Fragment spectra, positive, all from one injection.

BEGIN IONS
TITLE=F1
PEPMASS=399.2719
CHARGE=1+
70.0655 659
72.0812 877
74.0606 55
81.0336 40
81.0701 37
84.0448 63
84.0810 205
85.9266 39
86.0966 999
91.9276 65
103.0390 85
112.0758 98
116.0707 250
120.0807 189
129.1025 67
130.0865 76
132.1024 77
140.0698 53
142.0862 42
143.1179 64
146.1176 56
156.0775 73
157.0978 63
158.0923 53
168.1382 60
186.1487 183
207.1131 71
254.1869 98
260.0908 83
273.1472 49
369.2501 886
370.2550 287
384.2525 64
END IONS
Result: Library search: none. Tentative formulas, best first: C18H35N6O4+ (score 0.11, explains 85%). By mass alone: 158.0923 C6H12N3O2+, 132.1024 C6H14NO2+, 120.0807 C8H10N+, 116.0707 C5H10NO2+, 103.0390 C4H7O3+, 86.0966 C5H12N+, 84.0810 C5H10N+, 84.0448 C4H6NO+, 74.0606 C3H8NO+, 72.0812 C4H10N+, 70.0655 C4H8N+. tR 2.7 min.

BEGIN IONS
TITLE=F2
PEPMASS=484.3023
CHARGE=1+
56.0500 40 C3H6N+
60.0448 38 C2H6NO+
69.0703 60 C5H9+
70.0655 557 C4H8N+
72.0812 376 C4H10N+
74.0604 69 C3H8NO+
84.0450 111 C4H6NO+
84.0811 300 C5H10N+
86.0966 937 C5H12N+
87.1000 40
95.0608 35
95.0860 43 C7H11+
99.0803 38 C6H11O+
102.0551 44 C4H8NO2+
104.0531 56
109.1009 34
110.0715 808 C5H8N3+
112.0870 62 C5H10N3+
116.0707 133 C5H10NO2+
120.0809 342 C8H10N+
129.1023 160 C6H13N2O+
136.0761 39 C8H10NO+
139.1116 40 C9H15O+
140.0685 233
143.1190 37
156.0771 541 C6H10N3O2+
205.0972 49 C11H13N2O2+
214.1949 37
229.1567 35
243.0876 47 C11H15O6+
298.1703 36
311.0919 37
354.3769 34
438.2924 49
477.9803 34
484.3029 999 precursor
END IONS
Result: Ion formula probably C24H42N3O7+. This spectrum alone may not be enough to confirm it. tR 2.7 min.

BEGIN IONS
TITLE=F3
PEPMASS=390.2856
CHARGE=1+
57.0704 108 C4H9+
70.0655 47
71.0860 165 C5H11+
81.0701 33
86.0966 37
149.0237 999 C8H5O3+
167.0341 109 C8H7O4+
273.1840 31
390.2807 34
END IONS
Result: Ion formula probably C20H40NO6+. This scan alone may not settle the call. tR 2.9 min.

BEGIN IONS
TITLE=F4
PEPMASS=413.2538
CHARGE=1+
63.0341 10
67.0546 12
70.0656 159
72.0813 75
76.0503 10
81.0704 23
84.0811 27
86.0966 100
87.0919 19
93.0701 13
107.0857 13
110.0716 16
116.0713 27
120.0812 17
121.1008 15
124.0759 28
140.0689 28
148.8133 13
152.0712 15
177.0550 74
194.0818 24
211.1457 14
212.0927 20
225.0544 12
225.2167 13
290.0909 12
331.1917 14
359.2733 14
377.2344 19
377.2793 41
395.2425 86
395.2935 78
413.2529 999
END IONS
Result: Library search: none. Tentative formulas, best first: C23H33N4O3+ (score 0.50, explains 84%). If right, neutral C23H32N4O3, [M+H]+. If C23H33N4O3+: fragments: 395.2425 C23H31N4O2+, 377.2344 C23H29N4O+, 331.1917 C21H23N4+, 225.0544 C14H9O3+, 211.1457 C11H19N2O2+, 194.0818 C10H12NO3+, 177.0550 C10H9O3+, 152.0712 C8H10NO2+, 124.0759 C7H10NO+, 121.1008 C9H13+, 120.0812 C8H10N+, 116.0713 C5H10NO2+, 110.0716 C5H8N3+, 107.0857 C8H11+, 93.0701 C7H9+, 87.0919 C4H11N2+, 86.0966 C5H12N+, 84.0811 C5H10N+, 81.0704 C6H9+, 72.0813 C4H10N+, 70.0656 C4H8N+, 67.0546 C5H7+. Losses from the precursor: H2O to 395.2425, 2 H2O to 377.2344. tR 3.0 min.

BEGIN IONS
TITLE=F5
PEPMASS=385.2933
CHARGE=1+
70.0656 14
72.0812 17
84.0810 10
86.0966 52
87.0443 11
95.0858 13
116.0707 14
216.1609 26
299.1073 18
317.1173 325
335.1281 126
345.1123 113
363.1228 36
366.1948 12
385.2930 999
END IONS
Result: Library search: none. No confident formula. By mass alone: 86.0966 C5H12N+, 72.0812 C4H10N+. tR 3.1 min.

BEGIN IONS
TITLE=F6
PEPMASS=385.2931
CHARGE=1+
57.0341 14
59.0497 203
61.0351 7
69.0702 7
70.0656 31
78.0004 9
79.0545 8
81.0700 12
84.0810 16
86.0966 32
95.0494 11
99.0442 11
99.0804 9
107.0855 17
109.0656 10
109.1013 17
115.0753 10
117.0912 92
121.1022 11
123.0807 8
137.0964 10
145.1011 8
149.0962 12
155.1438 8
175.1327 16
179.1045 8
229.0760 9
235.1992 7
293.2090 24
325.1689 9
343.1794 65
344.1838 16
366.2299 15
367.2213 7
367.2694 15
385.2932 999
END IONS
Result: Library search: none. No confident formula. By mass alone: 121.1022 C9H13+, 109.1013 C8H13+, 109.0656 C7H9O+, 107.0855 C8H11+, 86.0966 C5H12N+, 84.0810 C5H10N+, 81.0700 C6H9+, 70.0656 C4H8N+, 59.0497 C3H7O+, 57.0341 C3H5O+. tR 3.3 min.

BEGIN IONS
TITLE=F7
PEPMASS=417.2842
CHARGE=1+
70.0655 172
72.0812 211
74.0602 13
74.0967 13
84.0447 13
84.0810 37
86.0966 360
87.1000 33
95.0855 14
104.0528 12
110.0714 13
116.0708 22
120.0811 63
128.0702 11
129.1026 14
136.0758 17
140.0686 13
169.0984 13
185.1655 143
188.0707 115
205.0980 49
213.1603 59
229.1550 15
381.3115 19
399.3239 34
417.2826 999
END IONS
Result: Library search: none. No confident formula. By mass alone: 120.0811 C8H10N+, 116.0708 C5H10NO2+, 86.0966 C5H12N+, 84.0810 C5H10N+, 72.0812 C4H10N+, 70.0655 C4H8N+. tR 2.7 min.

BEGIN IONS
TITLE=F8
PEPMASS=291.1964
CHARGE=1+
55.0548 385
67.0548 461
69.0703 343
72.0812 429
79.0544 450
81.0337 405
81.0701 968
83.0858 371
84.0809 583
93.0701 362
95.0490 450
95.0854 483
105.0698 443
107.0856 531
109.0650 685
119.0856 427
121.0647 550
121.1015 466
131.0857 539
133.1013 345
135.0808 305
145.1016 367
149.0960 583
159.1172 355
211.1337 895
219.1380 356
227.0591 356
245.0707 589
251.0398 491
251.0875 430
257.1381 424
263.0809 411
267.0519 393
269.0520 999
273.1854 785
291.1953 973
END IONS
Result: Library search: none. No confident formula. Losses from the precursor: H2O to 273.1854. By mass alone: 159.1172 C12H15+, 145.1016 C11H13+, 133.1013 C10H13+, 131.0857 C10H11+, 121.1015 C9H13+, 119.0856 C9H11+, 107.0856 C8H11+, 105.0698 C8H9+, 95.0854 C7H11+, 93.0701 C7H9+, 84.0809 C5H10N+, 83.0858 C6H11+, 81.0701 C6H9+, 79.0544 C6H7+, 72.0812 C4H10N+, 69.0703 C5H9+, 67.0548 C5H7+, 55.0548 C4H7+. tR 2.8 min.

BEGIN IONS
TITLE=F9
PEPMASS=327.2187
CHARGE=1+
57.0341 57 C3H5O+
67.0547 75 C5H7+
69.0702 61 C5H9+
71.0496 60 C4H7O+
79.0546 66 C6H7+
81.0701 161 C6H9+
84.0811 65
86.0966 92
89.0596 124
93.0700 93 C7H9+
95.0857 101 C7H11+
97.0650 59 C6H9O+
97.1012 75 C7H13+
99.0808 133 C6H11O+
105.0700 57 C8H9+
107.0855 107 C8H11+
109.0651 87 C7H9O+
109.1014 63 C8H13+
119.0857 77 C9H11+
121.1010 98 C9H13+
123.0806 91 C8H11O+
125.0964 74 C8H13O+
131.0856 73 C10H11+
133.0862 60
133.1014 53 C10H13+
145.1013 75 C11H13+
147.1171 61 C11H15+
149.0962 72 C10H13O+
168.1022 999
169.1057 90
189.1126 57 C9H17O4+
273.1849 122 C18H25O2+ (loss of 3 H2O)
281.1854 65
291.1952 291 C18H27O3+ (loss of 2 H2O)
309.2063 62 C18H29O4+ (loss of H2O)
327.2148 243 precursor
END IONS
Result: Ion formula probably C18H31O5+. This scan alone may not settle the call. tR 3.1 min.

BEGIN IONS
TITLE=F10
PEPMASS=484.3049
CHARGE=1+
69.0702 42 C5H9+
70.0656 72 C4H8N+
72.0812 50 C4H10N+
84.0810 88 C5H10N+
86.0967 150 C5H12N+
95.0606 77 C5H7N2+
110.0715 626 C5H8N3+
112.0869 36 C5H10N3+
120.0811 45 C8H10N+
140.0684 713
156.0772 367 C6H10N3O2+
157.0801 41
438.2971 130 C23H40N3O5+ (loss of CH2O2)
466.2904 36 C24H40N3O6+ (loss of H2O)
484.3025 999 precursor
END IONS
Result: Ion formula probably C24H42N3O7+. This scan alone may not settle the call. tR 2.9 min.

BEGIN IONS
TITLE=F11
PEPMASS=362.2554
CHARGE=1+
67.0547 187 C5H7+
69.0703 270 C5H9+
79.0545 179 C6H7+
81.0702 454 C6H9+
87.0443 509 C4H7O2+
93.0701 246 C7H9+
95.0494 218 C6H7O+
95.0857 275 C7H11+
97.0649 207 C6H9O+
97.1013 188 C7H13+
99.0806 222 C6H11O+
105.0702 175 C8H9+
107.0857 288 C8H11+
109.0651 197 C7H9O+
109.1013 254 C8H13+
119.0860 180 C9H11+
121.1013 330 C9H13+
123.0808 213 C8H11O+
125.0962 258 C8H13O+
131.0858 152 C10H11+
133.1014 137 C10H13+
137.0963 546 C9H13O+
145.1015 198 C11H13+
147.1172 308 C11H15+
149.0962 167 C10H13O+
155.1071 178 C9H15O2+
163.1119 186 C11H15O+
165.1275 167 C11H17O+
173.1178 398 C9H17O3+
189.1123 194 C9H17O4+
193.1223 165 C12H17O2+
211.1328 233
273.1846 435 C18H25O2+ (loss of H11NO4)
291.1955 999 C18H27O3+ (loss of H9NO3)
292.1983 141
309.2058 574 C18H29O4+ (loss of 2 H2O + NH3)
END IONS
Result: Tentatively delta14-9-PhytoF, CCC(O)C=CC(O)C1CC(O)C(CCCCCCCC(=O)O)O1 or a related isomer (C18H32O6, [M+NH4]+). tR 2.9 min.
Chance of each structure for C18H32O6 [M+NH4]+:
  delta14-10-PhytoF, CCC(O)C=CC1OC(C(O)CCCCCCCC(=O)O)CC1O, p=0.13
  delta14-9-PhytoF, CCC(O)C=CC(O)C1CC(O)C(CCCCCCCC(=O)O)O1, p=0.09
  delta10-13-PhytoF, CCC1OC(C(O)C=CC(O)CCCCCCCC(=O)O)CC1O, p=0.04
  FA 18:2+4O, CCC(O)C1CC(O)C(C=CC(O)CCCCCCCC(=O)O)O1, p=0.04
  not listed, p=0.70

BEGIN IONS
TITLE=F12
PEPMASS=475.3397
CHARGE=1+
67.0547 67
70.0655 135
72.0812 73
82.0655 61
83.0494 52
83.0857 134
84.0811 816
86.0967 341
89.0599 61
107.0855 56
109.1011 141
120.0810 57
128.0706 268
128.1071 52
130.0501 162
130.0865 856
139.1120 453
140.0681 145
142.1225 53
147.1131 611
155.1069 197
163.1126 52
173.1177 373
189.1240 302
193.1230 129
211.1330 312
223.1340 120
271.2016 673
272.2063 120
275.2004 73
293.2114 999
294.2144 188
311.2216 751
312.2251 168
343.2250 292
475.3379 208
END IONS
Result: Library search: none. No confident formula. By mass alone: 163.1126 C11H15O+, 130.0501 C5H8NO3+, 120.0810 C8H10N+, 109.1011 C8H13+, 107.0855 C8H11+, 89.0599 C4H9O2+, 86.0967 C5H12N+, 84.0811 C5H10N+, 83.0857 C6H11+, 82.0655 C5H8N+, 72.0812 C4H10N+, 70.0655 C4H8N+, 67.0547 C5H7+. tR 3.1 min.

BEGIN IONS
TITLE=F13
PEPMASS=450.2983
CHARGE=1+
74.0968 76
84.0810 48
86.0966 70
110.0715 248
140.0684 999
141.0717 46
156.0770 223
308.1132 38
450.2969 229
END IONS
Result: Composition C24H40N3O5+; not identified further. This scan alone may not settle the call. Some main peaks are unassigned, so the spectrum may be mixed. tR 3.1 min.

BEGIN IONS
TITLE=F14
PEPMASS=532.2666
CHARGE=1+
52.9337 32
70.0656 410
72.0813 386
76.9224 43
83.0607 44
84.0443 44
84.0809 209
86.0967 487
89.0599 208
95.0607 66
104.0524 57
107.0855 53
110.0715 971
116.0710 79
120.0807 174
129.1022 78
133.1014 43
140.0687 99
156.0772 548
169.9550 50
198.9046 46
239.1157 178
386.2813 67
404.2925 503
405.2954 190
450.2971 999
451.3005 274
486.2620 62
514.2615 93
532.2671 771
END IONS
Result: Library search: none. Tentative formulas, best first: C24H42N3O8S+ (score 0.18, explains 92%). By mass alone: 120.0807 C8H10N+, 116.0710 C5H10NO2+, 107.0855 C8H11+, 95.0607 C5H7N2+, 89.0599 C4H9O2+, 86.0967 C5H12N+, 84.0809 C5H10N+, 72.0813 C4H10N+, 70.0656 C4H8N+. tR 3.1 min.

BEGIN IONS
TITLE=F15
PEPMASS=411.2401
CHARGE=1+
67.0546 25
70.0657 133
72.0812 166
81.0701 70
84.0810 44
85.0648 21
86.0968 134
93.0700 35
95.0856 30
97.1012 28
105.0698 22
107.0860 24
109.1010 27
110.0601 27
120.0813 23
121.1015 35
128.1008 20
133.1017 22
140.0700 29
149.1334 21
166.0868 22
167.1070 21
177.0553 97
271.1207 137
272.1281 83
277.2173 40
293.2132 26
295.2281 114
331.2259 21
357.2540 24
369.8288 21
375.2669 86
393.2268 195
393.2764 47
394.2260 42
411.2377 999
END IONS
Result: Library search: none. Tentative formulas, best first: C23H31N4O3+ (score 0.22, explains 87%). By mass alone: 149.1334 C11H17+, 133.1017 C10H13+, 121.1015 C9H13+, 120.0813 C8H10N+, 109.1010 C8H13+, 107.0860 C8H11+, 105.0698 C8H9+, 97.1012 C7H13+, 95.0856 C7H11+, 93.0700 C7H9+, 86.0968 C5H12N+, 84.0810 C5H10N+, 81.0701 C6H9+, 72.0812 C4H10N+, 70.0657 C4H8N+, 67.0546 C5H7+. tR 3.0 min.

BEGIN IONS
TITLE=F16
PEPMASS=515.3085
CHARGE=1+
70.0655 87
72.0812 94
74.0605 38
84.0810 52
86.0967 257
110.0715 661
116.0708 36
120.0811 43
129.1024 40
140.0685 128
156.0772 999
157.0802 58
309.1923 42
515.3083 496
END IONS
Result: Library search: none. No confident formula. By mass alone: 86.0967 C5H12N+, 84.0810 C5H10N+, 72.0812 C4H10N+, 70.0655 C4H8N+. tR 2.9 min.

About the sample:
Organism: Mus musculus
Acquired on: Q Exactive
Strain: C57BL/6N
Material: feces
Method: C18 UHPLC, Q Exactive, positive mode
Dataset: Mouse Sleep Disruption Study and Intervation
Keywords: Sleep Disruption
